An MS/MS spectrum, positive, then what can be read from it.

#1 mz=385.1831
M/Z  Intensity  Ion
117.055  100  C5H9O3+
118.058  30
121.065  6  C8H9O+
133.065  5  C9H9O+
149.096  9  C10H13O+
150.100  7
177.091  8  C11H13O2+
178.094  8
255.123  20  C13H19O5+ (loss of C4H11NaO3)
256.126  31
What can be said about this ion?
C17H30NaO8+; most likely C17H30O8 as [M+Na]+. No structure assigned. A better scan would help confirm this. (p = 0.77). Elutes at 10.8 min.

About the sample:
Source given for the study: environmental samples
Acquired on: Q Exactive
Preparation in this study: Seawater filtered (0.2 um Sterivex), acidified to pH 2, extracted on PPL cartridges, eluted with methanol; analysed by UHPLC-Q Exactive orbitrap LC-MS/MS.
Sample metadata: setting: dark incubation experiment; material: seawater dissolved organic matter extract; extract: PPL solid-phase extraction, methanol eluate
Project: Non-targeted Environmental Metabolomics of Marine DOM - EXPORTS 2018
